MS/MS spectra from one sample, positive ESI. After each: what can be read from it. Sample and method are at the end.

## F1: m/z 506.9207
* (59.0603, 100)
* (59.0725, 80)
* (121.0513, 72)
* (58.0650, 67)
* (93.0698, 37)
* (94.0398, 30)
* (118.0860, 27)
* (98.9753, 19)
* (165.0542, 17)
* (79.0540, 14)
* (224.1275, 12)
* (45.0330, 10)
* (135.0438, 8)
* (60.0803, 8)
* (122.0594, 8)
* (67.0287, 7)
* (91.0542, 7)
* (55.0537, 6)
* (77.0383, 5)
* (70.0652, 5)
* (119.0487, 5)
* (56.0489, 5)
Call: Low-mass fragments fit 121.0513 C5H5N4+, 118.0860 C5H12NO2+, 94.0398 C4H4N3+, 93.0698 C7H9+, 91.0542 C7H7+, 79.0540 C6H7+, 77.0383 C6H5+, 70.0652 C4H8N+, 67.0287 C3H3N2+, 59.0603 C2H7N2+, 58.0650 C3H8N+. Retention 199 s.

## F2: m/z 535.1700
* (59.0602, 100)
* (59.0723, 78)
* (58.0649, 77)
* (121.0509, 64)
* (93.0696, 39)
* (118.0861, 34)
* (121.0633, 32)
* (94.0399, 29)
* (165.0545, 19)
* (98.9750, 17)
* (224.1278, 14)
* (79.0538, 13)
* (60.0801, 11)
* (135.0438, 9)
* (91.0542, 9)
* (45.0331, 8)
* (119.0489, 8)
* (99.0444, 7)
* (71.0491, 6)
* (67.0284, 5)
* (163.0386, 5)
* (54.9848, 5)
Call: Low-mass fragments fit 121.0509 C5H5N4+, 119.0489 C8H7O+, 118.0861 C5H12NO2+, 99.0444 C5H7O2+, 94.0399 C4H4N3+, 93.0696 C7H9+, 91.0542 C7H7+, 79.0538 C6H7+, 71.0491 C4H7O+, 59.0602 C2H7N2+, 58.0649 C3H8N+, 45.0331 C2H5O+. Retention 201 s.

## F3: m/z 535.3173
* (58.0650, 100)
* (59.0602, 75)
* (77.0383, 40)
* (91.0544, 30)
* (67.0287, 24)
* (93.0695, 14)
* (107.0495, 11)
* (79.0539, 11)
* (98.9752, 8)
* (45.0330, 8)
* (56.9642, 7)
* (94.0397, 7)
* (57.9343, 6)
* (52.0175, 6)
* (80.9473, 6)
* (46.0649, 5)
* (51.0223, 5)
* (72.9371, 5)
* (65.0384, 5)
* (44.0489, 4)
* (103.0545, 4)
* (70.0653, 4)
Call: Low-mass fragments fit 107.0495 C7H7O+, 94.0397 C4H4N3+, 93.0695 C7H9+, 91.0544 C7H7+, 79.0539 C6H7+, 77.0383 C6H5+, 67.0287 C3H3N2+, 59.0602 C2H7N2+, 58.0650 C3H8N+, 46.0649 C2H8N+. Ranked ion formulas (unconfirmed): C33H39N6O+ 0.11. Retention 202 s.

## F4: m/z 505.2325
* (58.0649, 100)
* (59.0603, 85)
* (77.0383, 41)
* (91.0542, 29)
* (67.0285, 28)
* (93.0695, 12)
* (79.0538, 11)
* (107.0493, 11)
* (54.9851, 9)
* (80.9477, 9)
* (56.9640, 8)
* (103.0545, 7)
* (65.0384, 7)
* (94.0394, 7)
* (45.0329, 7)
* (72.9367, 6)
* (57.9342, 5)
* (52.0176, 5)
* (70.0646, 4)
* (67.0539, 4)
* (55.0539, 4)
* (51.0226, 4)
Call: Low-mass fragments fit 107.0493 C7H7O+, 103.0545 C8H7+, 91.0542 C7H7+, 77.0383 C6H5+, 65.0384 C5H5+, 59.0603 C2H7N2+, 58.0649 C3H8N+. Ranked ion formulas (unconfirmed): C29H33N2O6+ 0.23. Retention 203 s.

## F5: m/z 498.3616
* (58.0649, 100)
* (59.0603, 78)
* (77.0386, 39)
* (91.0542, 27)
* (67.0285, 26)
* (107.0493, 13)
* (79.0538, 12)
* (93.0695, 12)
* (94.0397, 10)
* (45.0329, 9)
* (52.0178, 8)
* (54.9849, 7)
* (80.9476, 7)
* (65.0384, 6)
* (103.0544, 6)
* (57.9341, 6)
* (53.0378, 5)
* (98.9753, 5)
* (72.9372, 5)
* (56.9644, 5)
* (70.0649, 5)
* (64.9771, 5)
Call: Low-mass fragments fit 107.0493 C7H7O+, 103.0544 C8H7+, 94.0397 C4H4N3+, 93.0695 C7H9+, 91.0542 C7H7+, 77.0386 C6H5+, 65.0384 C5H5+, 59.0603 C2H7N2+, 58.0649 C3H8N+, 52.0178 C3H2N+. Retention 204 s.

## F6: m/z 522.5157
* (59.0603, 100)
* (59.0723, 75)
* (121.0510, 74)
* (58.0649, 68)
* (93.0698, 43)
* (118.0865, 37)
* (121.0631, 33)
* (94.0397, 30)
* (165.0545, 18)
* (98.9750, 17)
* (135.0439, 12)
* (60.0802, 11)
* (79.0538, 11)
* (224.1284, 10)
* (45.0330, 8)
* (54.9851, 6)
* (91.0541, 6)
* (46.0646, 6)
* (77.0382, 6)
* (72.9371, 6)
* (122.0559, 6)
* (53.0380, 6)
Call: Low-mass fragments fit 121.0510 C5H5N4+, 118.0865 C5H12NO2+, 94.0397 C4H4N3+, 93.0698 C7H9+, 91.0541 C7H7+, 79.0538 C6H7+, 77.0382 C6H5+, 59.0603 C2H7N2+, 58.0649 C3H8N+. Retention 204 s.

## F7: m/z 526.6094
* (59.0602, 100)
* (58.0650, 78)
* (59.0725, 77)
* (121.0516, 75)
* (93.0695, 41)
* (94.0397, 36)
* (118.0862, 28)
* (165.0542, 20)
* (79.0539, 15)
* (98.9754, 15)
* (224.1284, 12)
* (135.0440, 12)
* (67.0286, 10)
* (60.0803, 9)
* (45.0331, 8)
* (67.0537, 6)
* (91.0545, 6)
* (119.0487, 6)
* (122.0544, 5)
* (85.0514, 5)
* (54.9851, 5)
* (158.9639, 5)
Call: Low-mass fragments fit 118.0862 C5H12NO2+, 94.0397 C4H4N3+, 93.0695 C7H9+, 91.0545 C7H7+, 79.0539 C6H7+, 59.0602 C2H7N2+, 58.0650 C3H8N+, 45.0331 C2H5O+. Retention 205 s.

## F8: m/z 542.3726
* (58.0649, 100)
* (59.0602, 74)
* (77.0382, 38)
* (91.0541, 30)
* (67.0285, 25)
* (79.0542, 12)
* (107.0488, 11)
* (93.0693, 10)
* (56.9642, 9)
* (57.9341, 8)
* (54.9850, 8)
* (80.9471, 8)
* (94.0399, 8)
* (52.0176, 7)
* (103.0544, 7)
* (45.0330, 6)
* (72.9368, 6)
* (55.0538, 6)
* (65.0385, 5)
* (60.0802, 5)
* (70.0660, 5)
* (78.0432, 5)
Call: Low-mass fragments fit 107.0488 C7H7O+, 103.0544 C8H7+, 94.0399 C4H4N3+, 91.0541 C7H7+, 79.0542 C6H7+, 77.0382 C6H5+, 65.0385 C5H5+, 59.0602 C2H7N2+, 58.0649 C3H8N+. Retention 205 s.

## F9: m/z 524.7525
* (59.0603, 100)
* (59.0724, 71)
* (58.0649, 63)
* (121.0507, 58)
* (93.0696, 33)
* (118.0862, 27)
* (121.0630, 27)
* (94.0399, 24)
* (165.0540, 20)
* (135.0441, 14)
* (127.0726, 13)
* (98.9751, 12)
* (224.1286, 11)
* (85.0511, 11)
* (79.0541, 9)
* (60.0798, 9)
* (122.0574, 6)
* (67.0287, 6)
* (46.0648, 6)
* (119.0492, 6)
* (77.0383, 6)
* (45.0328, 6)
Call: Low-mass fragments fit 121.0507 C5H5N4+, 118.0862 C5H12NO2+, 94.0399 C4H4N3+, 93.0696 C7H9+, 79.0541 C6H7+, 77.0383 C6H5+, 67.0287 C3H3N2+, 59.0603 C2H7N2+, 58.0649 C3H8N+, 46.0648 C2H8N+. Retention 209 s.

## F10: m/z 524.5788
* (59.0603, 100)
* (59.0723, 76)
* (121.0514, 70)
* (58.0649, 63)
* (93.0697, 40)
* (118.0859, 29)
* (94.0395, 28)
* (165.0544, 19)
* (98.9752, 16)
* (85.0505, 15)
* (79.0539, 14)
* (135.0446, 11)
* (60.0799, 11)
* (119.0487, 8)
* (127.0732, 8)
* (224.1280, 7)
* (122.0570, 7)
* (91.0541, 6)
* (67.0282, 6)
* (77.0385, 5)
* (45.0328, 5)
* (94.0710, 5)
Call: Low-mass fragments fit 121.0514 C5H5N4+, 118.0859 C5H12NO2+, 93.0697 C7H9+, 91.0541 C7H7+, 79.0539 C6H7+, 77.0385 C6H5+, 59.0603 C2H7N2+, 58.0649 C3H8N+. Retention 210 s.

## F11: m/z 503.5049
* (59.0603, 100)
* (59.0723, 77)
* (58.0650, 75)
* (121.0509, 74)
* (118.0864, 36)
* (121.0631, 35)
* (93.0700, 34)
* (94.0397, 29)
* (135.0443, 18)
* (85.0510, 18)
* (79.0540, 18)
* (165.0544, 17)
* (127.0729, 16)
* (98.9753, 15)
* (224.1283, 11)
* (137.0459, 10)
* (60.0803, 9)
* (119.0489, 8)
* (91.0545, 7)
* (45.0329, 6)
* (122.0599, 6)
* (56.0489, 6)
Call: Low-mass fragments fit 137.0459 C5H5N4O+, 122.0599 C7H8NO+, 121.0509 C5H5N4+, 119.0489 C8H7O+, 118.0864 C5H12NO2+, 94.0397 C4H4N3+, 93.0700 C7H9+, 91.0545 C7H7+, 79.0540 C6H7+, 59.0603 C2H7N2+, 58.0650 C3H8N+. Retention 213 s.

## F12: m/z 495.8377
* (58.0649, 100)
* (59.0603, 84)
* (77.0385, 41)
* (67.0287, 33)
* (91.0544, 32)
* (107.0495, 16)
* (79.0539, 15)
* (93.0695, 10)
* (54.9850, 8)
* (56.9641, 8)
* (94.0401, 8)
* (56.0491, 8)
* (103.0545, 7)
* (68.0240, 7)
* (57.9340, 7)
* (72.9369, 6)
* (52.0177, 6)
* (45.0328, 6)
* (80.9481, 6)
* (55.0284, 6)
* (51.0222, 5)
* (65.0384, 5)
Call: Low-mass fragments fit 107.0495 C7H7O+, 103.0545 C8H7+, 94.0401 C4H4N3+, 93.0695 C7H9+, 91.0544 C7H7+, 79.0539 C6H7+, 77.0385 C6H5+, 68.0240 C2H2N3+, 67.0287 C3H3N2+, 65.0384 C5H5+, 59.0603 C2H7N2+, 58.0649 C3H8N+, 56.0491 C3H6N+. Retention 214 s.

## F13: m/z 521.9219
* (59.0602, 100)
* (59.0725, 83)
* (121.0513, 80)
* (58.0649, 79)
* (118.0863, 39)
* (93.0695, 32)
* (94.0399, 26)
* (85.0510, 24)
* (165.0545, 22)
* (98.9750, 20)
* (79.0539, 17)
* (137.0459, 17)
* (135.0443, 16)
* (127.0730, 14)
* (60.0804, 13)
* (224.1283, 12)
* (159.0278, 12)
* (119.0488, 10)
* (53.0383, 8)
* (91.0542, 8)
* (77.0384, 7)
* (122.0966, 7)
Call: Low-mass fragments fit 137.0459 C5H5N4O+, 122.0966 C8H12N+, 121.0513 C5H5N4+, 119.0488 C8H7O+, 118.0863 C5H12NO2+, 94.0399 C4H4N3+, 93.0695 C7H9+, 91.0542 C7H7+, 79.0539 C6H7+, 77.0384 C6H5+, 60.0804 C3H10N+, 59.0602 C2H7N2+, 58.0649 C3H8N+, 53.0383 C4H5+. Retention 215 s.

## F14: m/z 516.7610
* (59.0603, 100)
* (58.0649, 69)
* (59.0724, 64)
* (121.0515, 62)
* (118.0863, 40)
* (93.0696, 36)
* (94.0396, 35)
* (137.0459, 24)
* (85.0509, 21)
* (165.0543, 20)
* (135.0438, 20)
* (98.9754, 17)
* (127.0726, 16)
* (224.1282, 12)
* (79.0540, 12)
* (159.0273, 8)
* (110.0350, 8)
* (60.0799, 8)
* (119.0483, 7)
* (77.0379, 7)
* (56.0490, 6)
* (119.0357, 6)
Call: Low-mass fragments fit 137.0459 C5H5N4O+, 119.0357 C5H3N4+, 118.0863 C5H12NO2+, 110.0350 C4H4N3O+, 94.0396 C4H4N3+, 93.0696 C7H9+, 79.0540 C6H7+, 59.0603 C2H7N2+, 58.0649 C3H8N+. Retention 217 s.

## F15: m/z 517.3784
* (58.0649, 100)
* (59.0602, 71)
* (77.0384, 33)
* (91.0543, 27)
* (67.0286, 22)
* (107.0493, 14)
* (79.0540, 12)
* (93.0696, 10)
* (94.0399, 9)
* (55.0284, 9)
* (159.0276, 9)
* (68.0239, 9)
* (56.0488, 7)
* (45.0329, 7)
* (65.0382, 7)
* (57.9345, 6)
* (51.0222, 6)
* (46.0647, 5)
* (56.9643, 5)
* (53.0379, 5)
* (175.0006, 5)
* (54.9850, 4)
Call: Ranked ion formulas (unconfirmed): C34H49N2O2+ 0.65. Top candidate: [M+H]+ of C34H48N2O2. Assuming C34H49N2O2+: peaks explained: 107.0493 C7H7O+, 93.0696 C7H9+, 91.0543 C7H7+, 79.0540 C6H7+, 77.0384 C6H5+, 67.0286 C3H3N2+, 65.0382 C5H5+, 59.0602 C2H7N2+, 58.0649 C3H8N+, 56.0488 C3H6N+, 55.0284 C2H3N2+, 53.0379 C4H5+, 51.0222 C4H3+, 46.0647 C2H8N+, 45.0329 C2H5O+. Retention 218 s.

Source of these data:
Source given for the study: Water
Preparation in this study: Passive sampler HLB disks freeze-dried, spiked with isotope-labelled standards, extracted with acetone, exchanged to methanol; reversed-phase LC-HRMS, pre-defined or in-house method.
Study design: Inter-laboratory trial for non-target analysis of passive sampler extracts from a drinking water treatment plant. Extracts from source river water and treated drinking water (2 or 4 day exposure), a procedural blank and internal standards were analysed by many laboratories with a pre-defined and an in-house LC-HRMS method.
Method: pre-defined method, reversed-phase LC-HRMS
Material: river water passive sampler extract
